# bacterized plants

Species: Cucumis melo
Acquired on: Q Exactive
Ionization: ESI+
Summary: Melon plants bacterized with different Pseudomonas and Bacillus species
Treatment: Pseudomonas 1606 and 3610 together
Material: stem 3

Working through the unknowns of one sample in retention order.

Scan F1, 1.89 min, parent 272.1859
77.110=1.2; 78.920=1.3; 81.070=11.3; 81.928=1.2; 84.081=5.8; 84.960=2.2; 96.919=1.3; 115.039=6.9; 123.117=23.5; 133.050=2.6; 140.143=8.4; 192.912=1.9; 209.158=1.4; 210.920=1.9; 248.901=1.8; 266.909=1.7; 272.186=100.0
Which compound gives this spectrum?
Tentatively COC(=O)CCC(=O)OC1CC(C)(C)NC(C)(C)C1 or a related isomer (C14H25NO4, [M+H]+).
Peak formulas, by exact mass: 81.070 C6H9+; 84.081 C5H10N+; 115.039 C5H7O3+; 123.117 C9H15+; 133.050 C5H9O4+; 140.143 C9H18N+; 272.186 C14H26NO4+ (precursor)
Structure candidates for C14H25NO4 [M+H]+, most likely first: COC(=O)CCC(=O)OC1CC(C)(C)NC(C)(C)C1 (0.38); CC1(C)CC(OC(=O)CCCC(=O)O)CC(C)(C)N1 (0.37); none of these (0.25)

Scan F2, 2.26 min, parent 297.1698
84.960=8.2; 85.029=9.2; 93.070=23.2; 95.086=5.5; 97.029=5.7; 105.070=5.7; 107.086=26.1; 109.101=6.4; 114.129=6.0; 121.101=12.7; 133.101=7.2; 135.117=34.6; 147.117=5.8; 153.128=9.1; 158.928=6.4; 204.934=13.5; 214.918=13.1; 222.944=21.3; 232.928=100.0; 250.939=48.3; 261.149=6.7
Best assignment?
Tentative composition C16H25O5+. Much of the strong signal is not assigned to this ion.

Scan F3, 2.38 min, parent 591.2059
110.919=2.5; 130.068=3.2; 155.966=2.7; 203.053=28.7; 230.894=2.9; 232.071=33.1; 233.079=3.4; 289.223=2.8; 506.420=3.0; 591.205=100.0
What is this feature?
Tentative composition C27H36NaO13+. A better scan would help confirm this.
Peak formulas, by exact mass: 203.053 C6H12NaO6+; 232.071 C11H13NaO4+•; 233.079 C11H14NaO4+; 591.205 C27H36NaO13+ (precursor)
Structure candidates for C27H36O13 [M+Na]+, most likely first: Guaiacylglycerol beta-sinapyl ether 7-O-glucoside, COc1cc(C(OC2OC(CO)C(O)C(O)C2O)C(CO)Oc2c(OC)cc(C=CCO)cc2OC)ccc1O (0.28); none of these (0.72)

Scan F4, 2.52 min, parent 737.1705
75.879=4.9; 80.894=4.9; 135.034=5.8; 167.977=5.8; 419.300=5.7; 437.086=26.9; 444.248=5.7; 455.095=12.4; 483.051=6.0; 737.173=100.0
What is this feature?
Tentative composition C34H34NaO17+.
Peak formulas, by exact mass: 455.095 C21H20NaO10+; 737.173 C34H34NaO17+ (precursor)

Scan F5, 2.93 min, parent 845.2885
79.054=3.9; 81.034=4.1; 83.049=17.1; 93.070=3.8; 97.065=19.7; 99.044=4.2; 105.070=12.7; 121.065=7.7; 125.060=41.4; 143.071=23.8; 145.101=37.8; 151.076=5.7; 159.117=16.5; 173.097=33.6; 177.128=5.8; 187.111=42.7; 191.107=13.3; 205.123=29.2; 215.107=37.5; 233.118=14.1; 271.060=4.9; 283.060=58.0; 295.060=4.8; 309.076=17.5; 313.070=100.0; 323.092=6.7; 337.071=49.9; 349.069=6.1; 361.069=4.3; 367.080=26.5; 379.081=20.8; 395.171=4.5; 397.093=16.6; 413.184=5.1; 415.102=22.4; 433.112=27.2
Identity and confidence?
By mass alone: 159.117 C12H15+, 151.076 C9H11O2+, 145.101 C11H13+, 143.071 C7H11O3+, 125.060 C7H9O2+, 121.065 C8H9O+, 105.070 C8H9+, 97.065 C6H9O+, 83.049 C5H7O+.

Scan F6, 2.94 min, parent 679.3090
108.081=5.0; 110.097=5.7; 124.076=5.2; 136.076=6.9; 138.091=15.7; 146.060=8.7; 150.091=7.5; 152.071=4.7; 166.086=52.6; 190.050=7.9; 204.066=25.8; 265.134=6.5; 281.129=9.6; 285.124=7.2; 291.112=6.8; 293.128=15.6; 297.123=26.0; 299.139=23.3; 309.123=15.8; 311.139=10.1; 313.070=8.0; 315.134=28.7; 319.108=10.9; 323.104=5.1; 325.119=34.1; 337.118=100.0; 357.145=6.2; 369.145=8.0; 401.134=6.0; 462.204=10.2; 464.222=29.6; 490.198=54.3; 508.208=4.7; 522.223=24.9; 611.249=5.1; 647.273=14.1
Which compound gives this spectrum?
By mass alone: 150.091 C9H12NO+, 138.091 C8H12NO+, 136.076 C8H10NO+, 124.076 C7H10NO+, 110.097 C7H12N+.

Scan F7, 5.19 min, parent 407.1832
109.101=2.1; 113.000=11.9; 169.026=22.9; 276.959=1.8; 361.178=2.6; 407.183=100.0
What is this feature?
Mass differences fit CH2O2 to 361.178. By mass alone: 109.101 C8H13+. Ranked ion formulas (unconfirmed): C18H32O8P+ (89% of fragment height); C23H28NaO5+ (89% of fragment height).

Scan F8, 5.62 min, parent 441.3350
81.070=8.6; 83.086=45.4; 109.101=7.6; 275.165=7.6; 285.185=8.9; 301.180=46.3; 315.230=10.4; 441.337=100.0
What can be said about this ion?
Tentative composition C27H46NaO3+. A better scan would help confirm this.
Peak formulas, by exact mass: 81.070 C6H9+; 83.086 C6H11+; 109.101 C8H13+; 315.230 C19H32NaO2+; 441.337 C27H46NaO3+ (precursor)
Structure candidates for C27H46O3 [M+Na]+, most likely first: cholestan-6-oxo-3,5-diol (LMST01010126), CC(C)CCCC(C)C1CCC2C3CC(=O)C4(O)CC(O)CCC4(C)C3CCC12C (0.14); none of these (0.86)

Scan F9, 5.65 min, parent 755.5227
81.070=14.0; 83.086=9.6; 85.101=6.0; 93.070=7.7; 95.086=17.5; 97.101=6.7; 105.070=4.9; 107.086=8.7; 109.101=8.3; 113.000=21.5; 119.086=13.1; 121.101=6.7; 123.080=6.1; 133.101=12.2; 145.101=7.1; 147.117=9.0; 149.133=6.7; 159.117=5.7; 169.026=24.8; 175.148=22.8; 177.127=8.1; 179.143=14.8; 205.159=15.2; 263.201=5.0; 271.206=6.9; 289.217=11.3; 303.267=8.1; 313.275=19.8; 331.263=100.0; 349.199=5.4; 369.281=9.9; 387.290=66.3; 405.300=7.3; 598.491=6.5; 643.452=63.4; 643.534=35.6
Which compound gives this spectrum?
By mass alone: 159.117 C12H15+, 149.133 C11H17+, 147.117 C11H15+, 145.101 C11H13+, 133.101 C10H13+, 123.080 C8H11O+, 121.101 C9H13+, 119.086 C9H11+, 109.101 C8H13+, 107.086 C8H11+, 97.101 C7H13+, 95.086 C7H11+, 93.070 C7H9+, 85.101 C6H13+, 83.086 C6H11+, 81.070 C6H9+.

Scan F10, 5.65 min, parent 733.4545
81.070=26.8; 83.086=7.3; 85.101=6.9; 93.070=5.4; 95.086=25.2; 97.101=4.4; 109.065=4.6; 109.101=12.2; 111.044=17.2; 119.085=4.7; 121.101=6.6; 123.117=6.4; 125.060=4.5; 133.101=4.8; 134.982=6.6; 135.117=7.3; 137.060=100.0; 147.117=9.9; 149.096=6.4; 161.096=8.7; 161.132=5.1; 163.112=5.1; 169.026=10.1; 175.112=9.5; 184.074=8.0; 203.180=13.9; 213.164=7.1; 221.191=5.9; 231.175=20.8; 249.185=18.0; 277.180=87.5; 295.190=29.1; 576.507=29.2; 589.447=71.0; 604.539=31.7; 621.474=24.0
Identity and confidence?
By mass alone: 163.112 C11H15O+, 161.132 C12H17+, 149.096 C10H13O+, 147.117 C11H15+, 135.117 C10H15+, 123.117 C9H15+, 121.101 C9H13+, 111.044 C6H7O2+, 109.101 C8H13+, 95.086 C7H11+, 93.070 C7H9+, 85.101 C6H13+, 83.086 C6H11+, 81.070 C6H9+. Ranked ion formulas (unconfirmed): C41H65O11+ (85% of fragment height).

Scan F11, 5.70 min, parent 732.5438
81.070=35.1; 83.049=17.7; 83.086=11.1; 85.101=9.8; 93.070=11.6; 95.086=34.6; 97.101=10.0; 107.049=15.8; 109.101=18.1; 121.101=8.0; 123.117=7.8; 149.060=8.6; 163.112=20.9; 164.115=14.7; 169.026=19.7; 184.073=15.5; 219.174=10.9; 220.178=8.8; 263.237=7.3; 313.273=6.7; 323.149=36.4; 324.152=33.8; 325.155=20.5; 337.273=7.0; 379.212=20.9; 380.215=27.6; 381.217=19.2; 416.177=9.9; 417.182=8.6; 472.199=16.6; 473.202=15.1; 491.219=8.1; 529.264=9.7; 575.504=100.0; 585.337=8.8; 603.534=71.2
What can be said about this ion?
By mass alone: 163.112 C11H15O+, 123.117 C9H15+, 121.101 C9H13+, 109.101 C8H13+, 107.049 C7H7O+, 97.101 C7H13+, 95.086 C7H11+, 93.070 C7H9+, 85.101 C6H13+, 83.086 C6H11+, 83.049 C5H7O+, 81.070 C6H9+.

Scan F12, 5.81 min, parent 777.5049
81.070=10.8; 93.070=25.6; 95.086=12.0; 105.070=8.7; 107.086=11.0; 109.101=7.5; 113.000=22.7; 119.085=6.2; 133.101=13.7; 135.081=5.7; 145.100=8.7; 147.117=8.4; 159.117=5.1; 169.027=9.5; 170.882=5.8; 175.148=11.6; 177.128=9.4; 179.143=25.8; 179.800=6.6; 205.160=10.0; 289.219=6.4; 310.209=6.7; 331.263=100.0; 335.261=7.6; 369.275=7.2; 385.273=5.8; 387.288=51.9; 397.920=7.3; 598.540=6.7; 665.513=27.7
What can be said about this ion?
By mass alone: 159.117 C12H15+, 147.117 C11H15+, 135.081 C9H11O+, 133.101 C10H13+, 119.085 C9H11+, 109.101 C8H13+, 107.086 C8H11+, 105.070 C8H9+, 95.086 C7H11+, 93.070 C7H9+, 81.070 C6H9+.

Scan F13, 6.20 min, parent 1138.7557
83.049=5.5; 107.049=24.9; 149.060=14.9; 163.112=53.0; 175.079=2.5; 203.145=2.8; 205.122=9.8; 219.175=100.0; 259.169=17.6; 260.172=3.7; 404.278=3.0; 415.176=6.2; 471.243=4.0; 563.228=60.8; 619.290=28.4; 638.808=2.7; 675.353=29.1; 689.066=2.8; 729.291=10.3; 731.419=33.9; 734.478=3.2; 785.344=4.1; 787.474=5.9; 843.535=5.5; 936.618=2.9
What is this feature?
Tentative composition C69H104NO12+.
Peak formulas, by exact mass: 83.049 C5H7O+; 107.049 C7H7O+; 149.060 C9H9O2+; 163.112 C11H15O+; 205.122 C13H17O2+; 219.175 C15H23O+; 259.169 C17H23O2+; 415.176 C23H27O7+; 471.243 C20H39O12+; 675.353 C40H51O9+; 729.291 C41H45O12+

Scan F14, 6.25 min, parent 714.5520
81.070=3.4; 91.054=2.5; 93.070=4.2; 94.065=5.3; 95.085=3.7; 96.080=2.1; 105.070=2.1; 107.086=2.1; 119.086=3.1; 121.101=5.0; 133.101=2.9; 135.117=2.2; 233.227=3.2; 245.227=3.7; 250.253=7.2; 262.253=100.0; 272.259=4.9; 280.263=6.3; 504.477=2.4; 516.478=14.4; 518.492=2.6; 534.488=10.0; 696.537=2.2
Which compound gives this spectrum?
A weak lead: HexCer 34:2;O3, C40H75NO9, [M+H]+.
Peak formulas, by exact mass: 93.070 C7H9+; 94.065 C6H8N+; 121.101 C9H13+; 250.253 C17H32N+; 262.253 C18H32N+; 272.259 C16H34NO2+; 280.263 C18H34NO+; 516.478 C34H62NO2+; 534.488 C34H64NO3+

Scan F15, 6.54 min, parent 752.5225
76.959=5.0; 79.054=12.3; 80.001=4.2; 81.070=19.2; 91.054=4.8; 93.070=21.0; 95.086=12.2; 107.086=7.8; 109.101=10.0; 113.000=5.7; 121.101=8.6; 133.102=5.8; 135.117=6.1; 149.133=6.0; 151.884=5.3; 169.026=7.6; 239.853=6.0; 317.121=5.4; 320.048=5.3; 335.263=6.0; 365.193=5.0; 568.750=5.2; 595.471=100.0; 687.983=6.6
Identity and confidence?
Tentatively CCC=CCC=CCC=CCC=CCCCCC(=O)OC(COC(=O)CCCCCCCC=CCC=CCCCCCC)COP(=O)(O)OCC or a related isomer (C42H71O8P, [M+NH4]+).
Peak formulas, by exact mass: 79.054 C6H7+; 81.070 C6H9+; 91.054 C7H7+; 93.070 C7H9+; 95.086 C7H11+; 107.086 C8H11+; 109.101 C8H13+; 113.000 CH6O4P+; 121.101 C9H13+; 133.102 C10H13+; 135.117 C10H15+; 149.133 C11H17+; 169.026 C4H10O5P+
